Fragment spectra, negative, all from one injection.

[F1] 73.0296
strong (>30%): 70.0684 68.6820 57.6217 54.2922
Composition C3H5O2-; not identified further. May be an in-source fragment. Some main peaks are unassigned, so the spectrum may be mixed. RT 4.3 min. CE 40.

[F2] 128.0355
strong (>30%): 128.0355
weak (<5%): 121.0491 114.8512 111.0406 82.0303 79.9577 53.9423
Composition C5H6NO3-; not identified further. A better scan would help confirm this. RT 4.4 min. CE 40.

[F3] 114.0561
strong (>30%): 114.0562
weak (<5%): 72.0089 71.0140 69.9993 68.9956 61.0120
Tentative composition C5H8NO2-. RT 4.5 min. CE 40.

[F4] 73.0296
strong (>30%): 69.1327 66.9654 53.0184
Composition C3H5O2-; not identified further. May be an in-source fragment. Some main peaks are unassigned, so the spectrum may be mixed. RT 4.5 min. CE 40.

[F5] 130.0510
strong (>30%): 115.9209 88.0407 [C3H6NO2- loss of C2H2O]
medium (5-30%): 130.0513 [precursor] 100.9337
Composition C5H8NO3-; not identified further. A better scan would help confirm this. The spectrum may be mixed. RT 4.5 min. CE 40.

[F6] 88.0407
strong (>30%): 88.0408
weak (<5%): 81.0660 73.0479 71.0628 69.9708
Tentative composition C3H6NO2-. May be an in-source fragment. RT 4.6 min. CE 40.

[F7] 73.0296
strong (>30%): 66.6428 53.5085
Tentative composition C3H5O2-. May be an in-source fragment. Some main peaks are unassigned, so the spectrum may be mixed. RT 4.6 min. CE 40.

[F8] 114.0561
strong (>30%): 114.0561 [precursor]
weak (<5%): 108.0731 87.0088 72.0094 [C2H2NO2- loss of C3H6] 71.0139 [C3H3O2- loss of C2H5N]
Ion C5H8NO2-, likely [M-H]- of C5H9NO2; structure open. RT 4.8 min. CE 40.

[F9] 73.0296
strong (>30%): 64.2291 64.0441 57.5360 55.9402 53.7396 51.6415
Composition C3H5O2-; not identified further. May be an in-source fragment. Some main peaks are unassigned, so the spectrum may be mixed. RT 4.8 min. CE 40.

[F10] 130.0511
strong (>30%): 88.0408 [C3H6NO2- loss of C2H2O] 61.9882
medium (5-30%): 115.9209 100.9336 88.9672 88.0454 82.0107 55.0362
Tentative composition C5H8NO3-. Likely class: Carboxylic acids and derivatives. The spectrum may be mixed. RT 4.9 min. CE 40.

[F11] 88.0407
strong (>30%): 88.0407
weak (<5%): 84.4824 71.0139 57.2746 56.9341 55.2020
Tentative composition C3H6NO2-. May be an in-source fragment. RT 5.0 min. CE 40.

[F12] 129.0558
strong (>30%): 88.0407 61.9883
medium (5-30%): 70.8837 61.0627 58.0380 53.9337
Tentative composition C6H9O3-. Some main peaks are unassigned, so the spectrum may be mixed. The spectrum may be mixed. RT 5.1 min. CE 40.

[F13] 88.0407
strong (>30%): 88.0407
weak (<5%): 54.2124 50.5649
Composition C3H6NO2-; not identified further. May be an in-source fragment. RT 5.2 min. CE 40.

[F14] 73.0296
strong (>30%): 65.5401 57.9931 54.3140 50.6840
Composition C3H5O2-; not identified further. May be an in-source fragment. Some main peaks are unassigned, so the spectrum may be mixed. RT 5.2 min. CE 40.

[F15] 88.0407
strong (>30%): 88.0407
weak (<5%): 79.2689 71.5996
Tentative composition C3H6NO2-. May be an in-source fragment. RT 5.4 min. CE 40.

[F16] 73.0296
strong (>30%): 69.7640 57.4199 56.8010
Composition C3H5O2-; not identified further. May be an in-source fragment. Some main peaks are unassigned, so the spectrum may be mixed. RT 5.4 min. CE 40.

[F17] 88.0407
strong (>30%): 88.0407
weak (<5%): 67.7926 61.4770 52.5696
Tentative composition C3H6NO2-. May be an in-source fragment. RT 5.6 min. CE 40.

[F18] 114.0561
strong (>30%): 114.0562 [precursor]
medium (5-30%): 87.0091 71.0139 [C3H3O2- loss of C2H5N]
weak (<5%): 95.0515 87.0453 [C4H7O2- loss of HCN] 79.0992 72.0095 [C2H2NO2- loss of C3H6] 71.0503 [C4H7O- loss of HNCO] 54.0118
Ion C5H8NO2-, likely [M-H]- of C5H9NO2; structure open. RT 5.6 min. CE 40.
Structure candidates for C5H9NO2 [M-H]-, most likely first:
- 4-methylazetidine-2-carboxylic acid, CC1CC(C(=O)O)N1: 0.12
- Proline, O=C(O)C1CCCN1: 0.07
- 2-oxopentanamide, CCCC(=O)C(N)=O: 0.03
- 1-hydroxyiminopentan-2-one, CCCC(=O)C=NO: 0.03
- 1-hydroxyimino-3-methylbutan-2-one, CC(C)C(=O)C=NO: 0.03
- other: 0.72

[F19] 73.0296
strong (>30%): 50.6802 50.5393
Composition C3H5O2-; not identified further. May be an in-source fragment. Some main peaks are unassigned, so the spectrum may be mixed. RT 5.6 min. CE 40.

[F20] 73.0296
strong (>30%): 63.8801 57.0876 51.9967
Tentative composition C3H5O2-. May be an in-source fragment. RT 5.8 min. CE 40.

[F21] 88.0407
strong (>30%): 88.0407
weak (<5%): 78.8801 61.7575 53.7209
Tentative composition C3H6NO2-. May be an in-source fragment. RT 6.0 min. CE 40.

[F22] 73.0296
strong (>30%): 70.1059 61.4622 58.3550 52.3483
Tentative composition C3H5O2-. May be an in-source fragment. Some main peaks are unassigned, so the spectrum may be mixed. RT 6.0 min. CE 40.

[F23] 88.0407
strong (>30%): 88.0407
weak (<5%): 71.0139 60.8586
Tentative composition C3H6NO2-. A better scan would help confirm this. RT 6.2 min. CE 40.

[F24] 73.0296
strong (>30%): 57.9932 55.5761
Composition C3H5O2-; not identified further. May be an in-source fragment. Some main peaks are unassigned, so the spectrum may be mixed. RT 6.2 min. CE 40.

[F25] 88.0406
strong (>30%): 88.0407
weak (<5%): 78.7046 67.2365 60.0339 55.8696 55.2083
Tentative composition C3H6NO2-. A better scan would help confirm this. RT 6.4 min. CE 40.

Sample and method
Species: Mus musculus
MS platform: Thermo Q Exactive Orbitrap
Genotype: myeloid Arg1 knockout (LysM-Cre; Arg1fl/fl)
Material: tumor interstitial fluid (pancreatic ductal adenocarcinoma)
Run details: chromatography: HILIC; XBridge Amide (100 x 4.6mm,3.5um)
Data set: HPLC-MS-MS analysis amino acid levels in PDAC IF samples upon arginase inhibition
